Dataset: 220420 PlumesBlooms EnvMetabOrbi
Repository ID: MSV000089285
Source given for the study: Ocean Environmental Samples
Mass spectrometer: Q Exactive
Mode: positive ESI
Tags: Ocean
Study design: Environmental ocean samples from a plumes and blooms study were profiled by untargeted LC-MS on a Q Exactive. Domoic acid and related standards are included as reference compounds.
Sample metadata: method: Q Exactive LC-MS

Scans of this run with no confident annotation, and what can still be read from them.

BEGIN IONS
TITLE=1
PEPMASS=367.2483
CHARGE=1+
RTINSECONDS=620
83.0493 35 C5H7O+
107.0856 28 C8H11+
109.1013 100 C8H13+
133.1013 50 C10H13+
135.1168 56 C10H15+
161.0963 55 C11H13O+
163.0755 52 C10H11O2+
189.0911 42 C12H13O2+ loss of C9H22O3
207.1017 47 C12H15O3+ loss of C9H20O2
225.1123 81 C12H17O4+ loss of C9H18O
263.1645 87 C16H23O3+ loss of C5H12O2
278.1906 95
317.2116 80 C20H29O3+ loss of CH6O2
349.2385 70 C21H33O4+ loss of H2O
END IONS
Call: Likely formula C21H34O5 ([M+H]+, ion C21H35O5+).

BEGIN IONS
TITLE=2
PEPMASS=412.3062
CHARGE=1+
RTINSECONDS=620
103.0392 20 C4H7O3+
109.1013 31 C8H13+
128.1072 82
135.1172 34 C10H15+
155.1432 35 C10H19O+
163.0757 19 C10H11O2+
185.1539 41 C11H21O2+
217.1432 20 C11H21O4+ loss of C12H21NO
225.1115 29 C12H17O4+ loss of C11H25NO
263.1642 36
265.1806 32 C16H25O3+ loss of C7H17NO2
317.2119 100 C20H29O3+ loss of C3H13NO2
335.2227 59 C20H31O4+ loss of C3H11NO
349.2382 71 C21H33O4+ loss of C2H9NO
END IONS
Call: Best ion formula, uncertain: C23H42NO5+.

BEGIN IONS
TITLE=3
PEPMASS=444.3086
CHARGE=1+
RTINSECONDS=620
83.0857 16 C6H11+
98.9843 9 H4O4P+
101.0962 20 C6H13O+
143.0105 12 C2H8O5P+
199.0731 100 C6H16O5P+
299.1621 85 C12H28O6P+ loss of C8H19NO
399.2511 48 C18H40O7P+ loss of C2H7N
END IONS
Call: Likely formula C20H43O7P ([M+NH4]+, ion C20H47NO7P+).
Possible structures for C20H43O7P [M+NH4]+ (probability): CCCCCCOCCOP(=O)(OCCOCCCC)OCCOCCCC (in silico) 0.10; something else 0.90
